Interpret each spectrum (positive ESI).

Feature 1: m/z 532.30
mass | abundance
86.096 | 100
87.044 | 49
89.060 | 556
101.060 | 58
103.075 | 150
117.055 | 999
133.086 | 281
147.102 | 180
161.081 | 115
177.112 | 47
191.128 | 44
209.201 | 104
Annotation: By mass alone: 147.102 C7H15O3+, 133.086 C6H13O3+, 117.055 C5H9O3+, 103.075 C5H11O2+, 101.060 C5H9O2+, 89.060 C4H9O2+, 86.096 C5H12N+. tR 5.6 min.

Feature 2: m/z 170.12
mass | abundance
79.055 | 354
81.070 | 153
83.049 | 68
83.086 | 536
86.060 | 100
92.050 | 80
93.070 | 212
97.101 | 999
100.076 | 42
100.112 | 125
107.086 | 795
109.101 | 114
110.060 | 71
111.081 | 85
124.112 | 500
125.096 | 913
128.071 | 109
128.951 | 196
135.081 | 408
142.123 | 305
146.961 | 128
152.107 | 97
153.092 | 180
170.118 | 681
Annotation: By mass alone: 153.092 C9H13O2+. tR 5.6 min.

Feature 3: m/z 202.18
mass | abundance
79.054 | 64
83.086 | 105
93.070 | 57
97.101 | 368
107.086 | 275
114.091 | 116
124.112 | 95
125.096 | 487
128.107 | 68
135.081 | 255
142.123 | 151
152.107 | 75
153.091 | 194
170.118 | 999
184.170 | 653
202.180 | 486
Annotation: By mass alone: 142.123 C8H16NO+, 128.107 C7H14NO+, 114.091 C6H12NO+, 97.101 C7H13+, 83.086 C6H11+. tR 5.6 min.

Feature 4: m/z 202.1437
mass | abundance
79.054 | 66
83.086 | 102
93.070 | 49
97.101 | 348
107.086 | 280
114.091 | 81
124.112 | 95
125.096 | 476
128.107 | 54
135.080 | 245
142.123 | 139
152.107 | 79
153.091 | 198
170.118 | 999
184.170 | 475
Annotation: By mass alone: 170.118 C9H16NO2+, 142.123 C8H16NO+, 128.107 C7H14NO+, 125.096 C8H13O+, 124.112 C8H14N+, 114.091 C6H12NO+, 97.101 C7H13+, 83.086 C6H11+. tR 5.6 min.

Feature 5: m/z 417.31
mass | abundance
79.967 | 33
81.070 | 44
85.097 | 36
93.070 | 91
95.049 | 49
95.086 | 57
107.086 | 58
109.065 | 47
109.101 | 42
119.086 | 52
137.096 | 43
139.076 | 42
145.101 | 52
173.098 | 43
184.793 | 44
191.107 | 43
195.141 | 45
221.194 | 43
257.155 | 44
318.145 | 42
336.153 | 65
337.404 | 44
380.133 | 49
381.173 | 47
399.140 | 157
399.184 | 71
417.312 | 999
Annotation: By mass alone: 145.101 C11H13+, 139.076 C8H11O2+, 119.086 C9H11+, 109.101 C8H13+, 109.065 C7H9O+, 107.086 C8H11+, 95.086 C7H11+, 95.049 C6H7O+, 93.070 C7H9+, 81.070 C6H9+. tR 5.7 min.

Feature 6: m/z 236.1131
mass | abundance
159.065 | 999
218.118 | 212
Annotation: By mass alone: 159.065 C7H11O4+. tR 5.7 min.

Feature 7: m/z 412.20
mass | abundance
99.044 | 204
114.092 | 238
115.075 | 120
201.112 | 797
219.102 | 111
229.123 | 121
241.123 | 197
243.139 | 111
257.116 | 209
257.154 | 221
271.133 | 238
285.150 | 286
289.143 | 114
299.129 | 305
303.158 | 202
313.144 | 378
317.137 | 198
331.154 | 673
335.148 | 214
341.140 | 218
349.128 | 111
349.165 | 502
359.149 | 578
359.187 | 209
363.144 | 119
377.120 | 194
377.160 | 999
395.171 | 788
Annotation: By mass alone: 115.075 C6H11O2+, 114.092 C6H12NO+, 99.044 C5H7O2+. tR 5.7 min.

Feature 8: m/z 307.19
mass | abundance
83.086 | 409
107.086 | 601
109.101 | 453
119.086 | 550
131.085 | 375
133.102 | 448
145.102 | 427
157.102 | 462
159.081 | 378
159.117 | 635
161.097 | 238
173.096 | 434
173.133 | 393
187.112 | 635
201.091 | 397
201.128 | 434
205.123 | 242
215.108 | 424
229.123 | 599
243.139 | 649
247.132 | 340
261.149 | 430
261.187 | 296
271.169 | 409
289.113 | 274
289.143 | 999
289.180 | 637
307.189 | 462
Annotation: By mass alone: 173.133 C13H17+, 159.117 C12H15+, 157.102 C12H13+, 145.102 C11H13+, 133.102 C10H13+, 131.085 C10H11+, 119.086 C9H11+, 109.101 C8H13+, 107.086 C8H11+, 83.086 C6H11+. tR 5.7 min.

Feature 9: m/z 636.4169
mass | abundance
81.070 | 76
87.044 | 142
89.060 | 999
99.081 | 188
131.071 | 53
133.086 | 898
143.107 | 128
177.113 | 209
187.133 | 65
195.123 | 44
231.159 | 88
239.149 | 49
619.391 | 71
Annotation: By mass alone: 143.107 C8H15O2+, 133.086 C6H13O3+, 131.071 C6H11O3+, 99.081 C6H11O+, 89.060 C4H9O2+, 87.044 C4H7O2+, 81.070 C6H9+. tR 5.6 min.

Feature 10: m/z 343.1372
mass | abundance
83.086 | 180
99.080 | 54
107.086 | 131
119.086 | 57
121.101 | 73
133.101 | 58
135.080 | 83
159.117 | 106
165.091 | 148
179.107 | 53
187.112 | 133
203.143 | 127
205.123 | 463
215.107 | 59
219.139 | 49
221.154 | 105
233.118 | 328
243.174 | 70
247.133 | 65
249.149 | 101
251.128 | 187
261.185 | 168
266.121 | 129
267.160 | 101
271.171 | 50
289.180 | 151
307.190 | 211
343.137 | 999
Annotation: By mass alone: 159.117 C12H15+, 135.080 C9H11O+, 133.101 C10H13+, 121.101 C9H13+, 119.086 C9H11+, 107.086 C8H11+, 99.080 C6H11O+, 83.086 C6H11+. tR 5.7 min.

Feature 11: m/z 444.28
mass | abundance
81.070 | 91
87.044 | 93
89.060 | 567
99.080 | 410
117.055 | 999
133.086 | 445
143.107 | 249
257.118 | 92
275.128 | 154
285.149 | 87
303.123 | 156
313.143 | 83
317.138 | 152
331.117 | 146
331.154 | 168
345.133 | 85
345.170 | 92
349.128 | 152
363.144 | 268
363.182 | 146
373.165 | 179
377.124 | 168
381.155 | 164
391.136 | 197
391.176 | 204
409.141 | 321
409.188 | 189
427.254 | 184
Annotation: By mass alone: 143.107 C8H15O2+, 133.086 C6H13O3+, 117.055 C5H9O3+, 99.080 C6H11O+, 89.060 C4H9O2+, 87.044 C4H7O2+, 81.070 C6H9+. tR 5.6 min.

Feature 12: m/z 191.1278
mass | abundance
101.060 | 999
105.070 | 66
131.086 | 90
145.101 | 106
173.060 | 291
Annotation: By mass alone: 101.060 C5H9O2+. tR 5.6 min.

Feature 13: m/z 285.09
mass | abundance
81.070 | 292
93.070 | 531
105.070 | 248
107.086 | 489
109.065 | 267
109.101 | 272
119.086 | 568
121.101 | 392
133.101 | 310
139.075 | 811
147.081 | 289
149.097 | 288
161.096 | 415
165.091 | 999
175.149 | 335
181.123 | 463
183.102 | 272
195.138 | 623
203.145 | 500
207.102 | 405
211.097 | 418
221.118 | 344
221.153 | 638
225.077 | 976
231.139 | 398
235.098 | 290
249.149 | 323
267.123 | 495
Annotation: By mass alone: 149.097 C10H13O+, 133.101 C10H13+, 121.101 C9H13+, 119.086 C9H11+, 109.101 C8H13+, 109.065 C7H9O+, 107.086 C8H11+, 105.070 C8H9+, 93.070 C7H9+, 81.070 C6H9+. tR 5.7 min.

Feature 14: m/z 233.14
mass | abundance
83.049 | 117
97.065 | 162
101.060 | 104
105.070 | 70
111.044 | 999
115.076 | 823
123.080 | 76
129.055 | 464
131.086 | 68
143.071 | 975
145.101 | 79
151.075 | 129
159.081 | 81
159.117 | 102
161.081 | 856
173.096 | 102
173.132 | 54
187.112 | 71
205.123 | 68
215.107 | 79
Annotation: By mass alone: 161.081 C7H13O4+, 159.117 C12H15+, 143.071 C7H11O3+, 129.055 C6H9O3+, 115.076 C6H11O2+, 101.060 C5H9O2+, 97.065 C6H9O+, 83.049 C5H7O+. tR 5.7 min.

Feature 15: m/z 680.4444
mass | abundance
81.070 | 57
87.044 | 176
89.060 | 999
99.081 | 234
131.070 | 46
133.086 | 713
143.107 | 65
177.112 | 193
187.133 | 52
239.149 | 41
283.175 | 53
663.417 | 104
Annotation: By mass alone: 143.107 C8H15O2+, 133.086 C6H13O3+, 99.081 C6H11O+, 89.060 C4H9O2+, 87.044 C4H7O2+, 81.070 C6H9+. tR 5.6 min.

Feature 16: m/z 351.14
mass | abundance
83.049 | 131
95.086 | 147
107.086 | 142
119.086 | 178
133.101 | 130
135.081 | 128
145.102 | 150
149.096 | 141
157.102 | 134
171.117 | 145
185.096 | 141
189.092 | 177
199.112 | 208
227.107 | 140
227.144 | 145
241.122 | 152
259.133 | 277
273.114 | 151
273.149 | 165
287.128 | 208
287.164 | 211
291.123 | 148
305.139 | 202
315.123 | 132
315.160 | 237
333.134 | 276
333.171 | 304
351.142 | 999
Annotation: By mass alone: 171.117 C13H15+, 157.102 C12H13+, 149.096 C10H13O+, 145.102 C11H13+, 135.081 C9H11O+, 133.101 C10H13+, 119.086 C9H11+, 107.086 C8H11+, 95.086 C7H11+, 83.049 C5H7O+. tR 5.7 min.

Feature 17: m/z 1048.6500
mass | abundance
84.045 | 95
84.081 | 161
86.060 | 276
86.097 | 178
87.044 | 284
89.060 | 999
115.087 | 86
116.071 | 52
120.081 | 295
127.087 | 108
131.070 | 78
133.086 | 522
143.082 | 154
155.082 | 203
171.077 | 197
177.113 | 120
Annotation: By mass alone: 171.077 C7H11N2O3+, 155.082 C7H11N2O2+, 143.082 C6H11N2O2+, 133.086 C6H13O3+, 131.070 C6H11O3+, 127.087 C6H11N2O+, 120.081 C8H10N+, 116.071 C5H10NO2+, 115.087 C5H11N2O+, 89.060 C4H9O2+, 87.044 C4H7O2+, 86.097 C5H12N+, 86.060 C4H8NO+, 84.081 C5H10N+, 84.045 C4H6NO+. tR 5.6 min.

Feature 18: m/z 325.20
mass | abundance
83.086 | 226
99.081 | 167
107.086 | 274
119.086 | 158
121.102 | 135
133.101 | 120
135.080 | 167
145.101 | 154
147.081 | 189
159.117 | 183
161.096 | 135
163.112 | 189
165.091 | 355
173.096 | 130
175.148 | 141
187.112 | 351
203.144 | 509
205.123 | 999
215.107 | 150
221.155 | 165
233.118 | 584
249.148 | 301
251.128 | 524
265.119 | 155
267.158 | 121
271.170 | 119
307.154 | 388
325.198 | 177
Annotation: By mass alone: 163.112 C11H15O+, 159.117 C12H15+, 145.101 C11H13+, 135.080 C9H11O+, 133.101 C10H13+, 121.102 C9H13+, 119.086 C9H11+, 107.086 C8H11+, 99.081 C6H11O+, 83.086 C6H11+. tR 5.7 min.

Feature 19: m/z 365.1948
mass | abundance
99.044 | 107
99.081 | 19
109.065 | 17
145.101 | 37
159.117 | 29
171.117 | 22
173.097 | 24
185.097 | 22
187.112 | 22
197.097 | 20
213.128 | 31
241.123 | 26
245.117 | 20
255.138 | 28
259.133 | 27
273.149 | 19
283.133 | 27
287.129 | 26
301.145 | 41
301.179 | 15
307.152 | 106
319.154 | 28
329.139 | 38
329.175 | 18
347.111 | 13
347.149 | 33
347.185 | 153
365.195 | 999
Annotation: By mass alone: 171.117 C13H15+, 159.117 C12H15+, 145.101 C11H13+, 109.065 C7H9O+, 99.081 C6H11O+, 99.044 C5H7O2+. tR 5.6 min.

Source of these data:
Source given for the study: environmental samples
Instrument: Q Exactive
Study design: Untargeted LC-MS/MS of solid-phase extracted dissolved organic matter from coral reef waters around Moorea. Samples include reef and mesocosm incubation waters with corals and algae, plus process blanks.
Setting: coral reef, Moorea
Extract: solid-phase extraction (PPL)
Material: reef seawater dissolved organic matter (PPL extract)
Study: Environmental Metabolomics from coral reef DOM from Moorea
